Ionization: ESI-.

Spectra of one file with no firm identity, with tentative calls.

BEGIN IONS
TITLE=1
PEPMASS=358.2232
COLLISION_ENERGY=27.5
50.0169 9
59.0137 12 C2H3O2-
61.9882 100
69.6659 39
69.6700 21
98.2064 15
117.6930 9
211.5138 9
336.6306 12
END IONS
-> Tentative composition C18H32NO6-.

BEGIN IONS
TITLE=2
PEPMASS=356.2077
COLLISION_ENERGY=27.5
56.0563 4
61.9883 100
83.0137 6 C4H3O2-
END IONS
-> Tentative composition C18H30NO6-.

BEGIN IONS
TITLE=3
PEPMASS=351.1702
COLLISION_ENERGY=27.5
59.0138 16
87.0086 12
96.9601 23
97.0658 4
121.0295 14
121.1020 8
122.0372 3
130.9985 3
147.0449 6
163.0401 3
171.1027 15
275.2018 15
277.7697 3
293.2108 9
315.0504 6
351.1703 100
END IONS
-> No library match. Formula: undetermined. Fragments with one fitting formula: 121.1020 C9H13-, 97.0658 C6H9O-, 87.0086 C3H3O3-, 59.0138 C2H3O2-.

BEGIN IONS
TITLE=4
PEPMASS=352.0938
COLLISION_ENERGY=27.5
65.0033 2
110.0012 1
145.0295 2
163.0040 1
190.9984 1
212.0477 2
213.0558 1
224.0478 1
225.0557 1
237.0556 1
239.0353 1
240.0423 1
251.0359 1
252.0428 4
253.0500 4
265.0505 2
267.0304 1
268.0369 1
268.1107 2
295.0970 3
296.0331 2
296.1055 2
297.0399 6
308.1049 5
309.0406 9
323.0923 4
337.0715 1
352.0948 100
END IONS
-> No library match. Tentative formulas, best first: C18H14N3O5-, score 0.79. If right, neutral C18H15N3O5, [M-H]-. If C18H14N3O5-: fragment formulas: 308.1049 C17H14N3O3-, 296.1055 C16H14N3O3-, 268.1107 C15H14N3O2-, 265.0505 C16H9O4-, 237.0556 C15H9O3-, 225.0557 C14H9O3-, 213.0558 C13H9O3-, 212.0477 C11H6N3O2-, 145.0295 C9H5O2-, 65.0033 C4HO-. Mass differences fit CO2 to 308.1049.

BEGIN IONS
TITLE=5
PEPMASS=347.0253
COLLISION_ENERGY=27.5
57.0343 7 C3H5O-
59.0139 13 C2H3O2-
71.0138 38 C3H3O2-
73.0295 15 C3H5O2-
83.0138 10 C4H3O2-
85.0293 12 C4H5O2-
87.0087 5 C3H3O3-
89.0245 12 C3H5O3-
93.0346 37 C6H5O-
99.0088 41 C4H3O3-
99.0451 4
101.0242 8 C4H5O3-
111.0087 11 C5H3O3-
111.0452 14 C6H7O2-
112.9880 67 C4HO4-
115.0037 5 C4H3O4-
124.9878 5
129.0195 14 C5H5O4-
131.0346 4 C5H7O4-
137.0242 11 C7H5O3-
142.9986 72 C5H3O5-
143.0351 4 C6H7O4-
145.0146 4 C5H5O5-
149.0456 12
155.0349 6 C7H7O4-
173.0092 55 C6H5O6-
173.0453 100
311.0995 4
END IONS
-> Ion formula C12H11O12-; adduct and structure open.

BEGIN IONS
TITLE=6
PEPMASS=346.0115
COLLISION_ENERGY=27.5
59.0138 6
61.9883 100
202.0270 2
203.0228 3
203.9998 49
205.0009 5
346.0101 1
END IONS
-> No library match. Formula: undetermined. Fragments with one fitting formula: 59.0138 C2H3O2-.

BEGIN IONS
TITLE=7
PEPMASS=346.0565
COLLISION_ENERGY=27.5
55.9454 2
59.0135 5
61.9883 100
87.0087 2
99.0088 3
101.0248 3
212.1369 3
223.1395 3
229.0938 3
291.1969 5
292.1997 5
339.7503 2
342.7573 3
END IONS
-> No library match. Tentative formulas, best first: C16H12NO8-, score 0.71.

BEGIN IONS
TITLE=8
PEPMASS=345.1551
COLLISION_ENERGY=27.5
59.0138 4 C2H3O2-
70.0602 2
71.0136 2
72.9930 1
75.0087 9 C2H3O3-
89.0244 2
111.0810 1
117.0193 1
135.0299 42 C4H7O5-
136.0334 1
145.0296 1
165.1283 26 C11H17O-
166.1317 2
173.0451 1
183.1388 100 C11H19O2-
184.1422 7
209.1180 1
227.1287 79 C12H19O4-
228.1319 7
303.2157 2
345.1555 25 C16H25O8- (precursor)
END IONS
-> C16H25O8-; most likely C16H26O8 as [M-H]-. No structure assigned.

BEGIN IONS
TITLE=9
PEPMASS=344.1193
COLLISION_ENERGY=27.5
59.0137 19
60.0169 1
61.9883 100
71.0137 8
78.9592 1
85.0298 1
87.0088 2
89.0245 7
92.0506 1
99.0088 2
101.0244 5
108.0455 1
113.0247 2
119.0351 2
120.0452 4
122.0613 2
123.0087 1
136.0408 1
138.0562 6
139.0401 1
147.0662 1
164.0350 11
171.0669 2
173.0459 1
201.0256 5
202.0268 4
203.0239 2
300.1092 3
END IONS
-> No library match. Tentative formulas, best first: C11H22NO11-, score 0.68. If C11H22NO11-: fragment formulas: 201.0256 C4H9O9-, 164.0350 C8H6NO3-, 138.0562 C7H8NO2-, 101.0244 C4H5O3-, 89.0245 C3H5O3-, 71.0137 C3H3O2-, 59.0137 C2H3O2-.

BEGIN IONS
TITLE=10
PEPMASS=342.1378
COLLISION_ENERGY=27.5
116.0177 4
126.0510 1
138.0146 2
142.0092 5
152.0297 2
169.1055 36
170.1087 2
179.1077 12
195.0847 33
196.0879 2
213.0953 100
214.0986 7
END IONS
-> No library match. Tentative formulas, best first: C16H24NO5S-, score 0.41. Mass differences fit C5H7NO3 to 213.0953.

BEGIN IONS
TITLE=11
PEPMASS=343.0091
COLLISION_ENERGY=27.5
104.0268 6
119.0137 4
127.0038 7
128.0267 30
143.0133 5
156.0216 24
172.0167 8
184.0165 36
185.0238 9
199.0028 5
200.0114 56
201.0189 8
226.9993 6
228.0062 34
229.0134 9
243.0297 10 C13H7O5-
256.0009 5
259.0249 6 C13H7O6-
271.0233 5
285.0036 8
287.0197 10
298.0121 12
313.0341 12
315.0145 75
316.0180 8
328.0218 9
328.0588 11
343.0092 100 C16H7O9- (precursor)
END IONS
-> Tentative composition C16H7O9-.

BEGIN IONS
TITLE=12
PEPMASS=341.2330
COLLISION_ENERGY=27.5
59.0137 1 C2H3O2-
69.0346 2 C4H5O-
83.0505 1 C5H7O-
84.0216 3
95.0493 1
97.0294 1 C5H5O2-
97.0659 12 C6H9O-
99.0451 1 C5H7O2-
119.0867 1
125.0969 2 C8H13O-
137.0977 1 C9H13O-
151.1123 1
165.1285 1
171.1025 14 C9H15O3-
172.1072 1
175.1116 1
185.1184 1 C10H17O3-
193.1233 17 C12H17O2-
194.1263 1
211.1340 4 C12H19O3-
221.1187 1
225.1494 20 C13H21O3-
226.1529 1
243.1600 7 C13H23O4-
244.1647 1
253.1443 1 C14H21O4-
291.1959 2
341.2329 100 C19H33O5- (precursor)
END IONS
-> Tentatively the lipid FA 18:2;O3 methyl ester (C19H34O5, [M-H]-).

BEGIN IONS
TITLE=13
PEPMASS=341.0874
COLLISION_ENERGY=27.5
59.0138 9 C2H3O2-
71.0138 6 C3H3O2-
85.0295 2
87.0087 2
89.0245 6 C3H5O3-
93.0347 4
101.0243 3
107.0506 1
109.0296 1
111.0452 1
113.0245 2
119.0349 3
123.0453 2
134.0374 5
135.0452 100 C8H7O2-
136.0484 5
137.0247 1
161.0243 3
161.0456 1
167.0348 2
173.0455 11 C7H9O5-
179.0349 97 C9H7O4-
180.0383 5
193.0504 2
221.0452 1
251.0557 2
281.0667 3
341.0836 4
END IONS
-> [M-H]- of C15H18O9; probably Caffeic acid 3-glucoside, O=C(O)C=Cc1ccc(O)c(OC2OC(CO)C(O)C(O)C2O)c1 or a near isomer. Class: Organooxygen compounds.
Chance of each structure for C15H18O9 [M-H]-: Glucocaffeic acid, O=C(O)C=Cc1ccc(OC2OC(CO)C(O)C(O)C2O)c(O)c1 0.10; Caffeic acid hexoside, O=C(C=Cc1ccc(O)c(O)c1)OC1OC(CO)C(O)C(O)C1O 0.10; Caffeic acid 3-glucoside, O=C(O)C=Cc1ccc(O)c(OC2OC(CO)C(O)C(O)C2O)c1 0.06; something else 0.74

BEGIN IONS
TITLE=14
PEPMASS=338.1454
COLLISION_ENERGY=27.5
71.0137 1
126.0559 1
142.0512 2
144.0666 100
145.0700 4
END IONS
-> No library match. Tentative formulas, best first: C13H24NO9-, score 0.76. Fragments with one fitting formula: 144.0666 C6H10NO3-.

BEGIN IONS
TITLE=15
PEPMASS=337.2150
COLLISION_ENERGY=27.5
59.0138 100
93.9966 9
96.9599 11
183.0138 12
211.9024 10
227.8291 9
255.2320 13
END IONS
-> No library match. Tentative formulas, best first: C16H34O5P-, score 0.18. Fragments with one fitting formula: 59.0138 C2H3O2-.

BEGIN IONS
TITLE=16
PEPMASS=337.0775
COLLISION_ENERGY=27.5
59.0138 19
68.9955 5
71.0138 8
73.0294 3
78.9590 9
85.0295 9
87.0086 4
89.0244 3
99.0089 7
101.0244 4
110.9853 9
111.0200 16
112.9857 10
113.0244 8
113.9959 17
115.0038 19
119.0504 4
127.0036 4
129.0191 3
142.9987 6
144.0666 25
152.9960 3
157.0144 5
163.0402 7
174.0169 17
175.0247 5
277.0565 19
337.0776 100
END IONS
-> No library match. Formula: undetermined. Mass differences fit C2H4O2 to 277.0565, C6H10O5 to 175.0247, C6H12O6 to 157.0144. Fragments with one fitting formula: 144.0666 C6H10NO3-, 142.9987 C5H3O5-, 127.0036 C5H3O4-, 115.0038 C4H3O4-, 113.0244 C5H5O3-, 111.0200 C4H3N2O2-, 101.0244 C4H5O3-, 99.0089 C4H3O3-, 89.0244 C3H5O3-, 87.0086 C3H3O3-, 85.0295 C4H5O2-, 73.0294 C3H5O2-, 71.0138 C3H3O2-, 59.0138 C2H3O2-. Possible markers: 113.0244 (hexuronic acid or hexose fragment).

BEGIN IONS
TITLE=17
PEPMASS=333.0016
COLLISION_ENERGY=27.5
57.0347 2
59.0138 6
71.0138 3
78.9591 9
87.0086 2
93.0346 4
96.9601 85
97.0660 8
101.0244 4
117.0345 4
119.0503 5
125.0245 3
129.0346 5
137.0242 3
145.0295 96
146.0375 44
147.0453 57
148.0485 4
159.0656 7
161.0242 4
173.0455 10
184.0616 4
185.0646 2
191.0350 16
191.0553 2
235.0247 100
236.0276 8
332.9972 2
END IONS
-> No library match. Formula: undetermined. Mass differences fit H3PO4 to 235.0247. Fragments with one fitting formula: 97.0660 C6H9O-, 59.0138 C2H3O2-.

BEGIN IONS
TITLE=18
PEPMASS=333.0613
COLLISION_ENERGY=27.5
110.0009 17
121.0297 1
136.9878 1
137.0244 4
137.9959 2
147.0449 8 C9H7O2-
148.0522 2
161.0242 1
165.9906 100
166.9939 4
181.0141 84 C8H5O5-
182.0173 4
191.0349 2
192.0424 2
199.0255 2
213.0401 8 C9H9O6-
289.1089 1
301.0343 3
333.0623 1 C16H13O8- (precursor)
END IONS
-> Tentative composition C16H13O8-.
Chance of each structure for C16H14O8 [M-H]-: COc1c(O)cc(O)c2c1OC(c1ccc(O)cc1)C(O)(O)C2=O 0.16; COc1c(O)cc2c(c1O)C(=O)CC(c1ccc(O)c(O)c1O)O2 0.10; COc1c(O)cc(O)c2c1OC(O)(c1ccccc1O)C(O)C2=O 0.07; something else 0.67

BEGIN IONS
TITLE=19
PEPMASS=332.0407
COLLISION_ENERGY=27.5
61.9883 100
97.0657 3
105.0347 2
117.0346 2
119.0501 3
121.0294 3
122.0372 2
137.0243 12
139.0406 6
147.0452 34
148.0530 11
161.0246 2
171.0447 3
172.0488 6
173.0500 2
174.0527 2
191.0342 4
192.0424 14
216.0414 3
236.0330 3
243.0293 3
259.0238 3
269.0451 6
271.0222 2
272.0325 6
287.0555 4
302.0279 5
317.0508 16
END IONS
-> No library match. Tentative formulas, best first: C15H10NO8-, score 0.57. If C15H10NO8-: peaks explained: 147.0452 C9H7O2-, 137.0243 C7H5O3-.
